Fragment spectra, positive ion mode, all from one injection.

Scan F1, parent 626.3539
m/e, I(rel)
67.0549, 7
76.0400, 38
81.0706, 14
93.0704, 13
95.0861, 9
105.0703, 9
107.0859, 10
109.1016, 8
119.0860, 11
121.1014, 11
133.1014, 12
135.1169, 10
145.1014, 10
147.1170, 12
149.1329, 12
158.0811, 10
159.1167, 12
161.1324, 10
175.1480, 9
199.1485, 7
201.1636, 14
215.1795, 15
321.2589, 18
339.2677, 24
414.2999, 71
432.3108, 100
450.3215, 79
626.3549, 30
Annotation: Tentatively Glycochenodeoxycholic acid 3-glucuronide, CC(CCC(=O)NCC(=O)O)C1CCC2C3C(O)CC4CC(OC5OC(C(=O)O)C(O)C(O)C5O)CCC4(C)C3CCC12C or a related isomer (C32H51NO11, [M+H]+). Class: Steroids and steroid derivatives. (p = 0.52). Eluted at 358 s.
Ranked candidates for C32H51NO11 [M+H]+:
  Glycochenodeoxycholic acid 3-glucuronide, CC(CCC(=O)NCC(=O)O)C1CCC2C3C(O)CC4CC(OC5OC(C(=O)O)C(O)C(O)C5O)CCC4(C)C3CCC12C 30%
  CC(CCC(=O)NCC(=O)O)C1CCC2C3CCC4CC(OC5OC(C(=O)O)C(O)C(O)C5O)CCC4(C)C3CC(O)C12C (in silico) 4%
  none of these 66%

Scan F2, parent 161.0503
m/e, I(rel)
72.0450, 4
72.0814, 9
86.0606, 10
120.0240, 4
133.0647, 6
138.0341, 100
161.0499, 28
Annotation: Fragments with one fitting formula: 86.0606 C4H8NO+. No formula scored well. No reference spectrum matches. Eluted at 362 s.

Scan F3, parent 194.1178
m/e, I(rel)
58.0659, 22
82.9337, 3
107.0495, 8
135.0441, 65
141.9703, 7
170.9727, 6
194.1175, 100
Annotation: Precursor loses C3H9N to 135.0441. Ion C11H16NO2+, likely [M+H]+ of C11H15NO2; structure open. A better scan would help confirm this. (p = 0.83). Eluted at 363 s.

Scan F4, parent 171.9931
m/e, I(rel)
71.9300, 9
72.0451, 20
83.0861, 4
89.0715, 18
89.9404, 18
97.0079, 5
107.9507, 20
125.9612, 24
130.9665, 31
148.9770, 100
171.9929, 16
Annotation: Likely iron adduct ion: FeC4H8N2O2+. (p = 0.90). Eluted at 364 s.

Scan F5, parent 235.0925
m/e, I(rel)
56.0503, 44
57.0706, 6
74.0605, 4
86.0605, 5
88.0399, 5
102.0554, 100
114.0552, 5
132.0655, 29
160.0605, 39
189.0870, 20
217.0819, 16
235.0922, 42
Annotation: Precursor loses H2O to 217.0819, CH2O2 to 189.0870, C2H5NO2 to 160.0605. Likely Ethylenediaminetriacetic acid, O=C(O)CNCCN(CC(=O)O)CC(=O)O (C8H14N2O6, [M+H]+). Class: Carboxylic acids and derivatives. (p = 0.70). Eluted at 365 s.
Ranked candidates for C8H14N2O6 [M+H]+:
  Ethylenediaminetriacetic acid, O=C(O)CNCCN(CC(=O)O)CC(=O)O 70%
  none of these 30%

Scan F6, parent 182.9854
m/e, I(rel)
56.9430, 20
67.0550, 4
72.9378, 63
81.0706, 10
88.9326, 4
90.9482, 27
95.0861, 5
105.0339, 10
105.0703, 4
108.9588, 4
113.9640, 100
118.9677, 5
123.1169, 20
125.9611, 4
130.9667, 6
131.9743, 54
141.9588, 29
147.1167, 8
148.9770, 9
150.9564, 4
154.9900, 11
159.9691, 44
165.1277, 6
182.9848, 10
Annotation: Reads as inorganic or metal-containing ion. A better scan would help confirm this. (p = 0.78). Eluted at 366 s.

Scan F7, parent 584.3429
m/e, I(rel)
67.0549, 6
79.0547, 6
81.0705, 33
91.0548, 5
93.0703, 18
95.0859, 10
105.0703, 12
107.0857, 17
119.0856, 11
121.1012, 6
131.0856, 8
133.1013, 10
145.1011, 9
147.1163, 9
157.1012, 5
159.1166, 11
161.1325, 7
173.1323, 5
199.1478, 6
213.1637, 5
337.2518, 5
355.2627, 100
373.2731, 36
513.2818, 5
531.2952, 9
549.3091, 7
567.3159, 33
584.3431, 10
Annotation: Ion C30H50NO10+, likely [M+NH4]+ of C30H46O10; structure open. Eluted at 368 s.

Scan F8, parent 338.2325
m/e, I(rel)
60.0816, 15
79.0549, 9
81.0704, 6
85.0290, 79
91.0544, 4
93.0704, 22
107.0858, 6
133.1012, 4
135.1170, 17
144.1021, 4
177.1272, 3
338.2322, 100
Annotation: Ion C19H32NO4+, likely [M+H]+ of C19H31NO4; structure open. (p = 0.79). Eluted at 370 s.

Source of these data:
Organism: Homo sapiens
Study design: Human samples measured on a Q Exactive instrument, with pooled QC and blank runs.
Method: Q Exactive
Study: data grenoble-08-06-2020-blabla
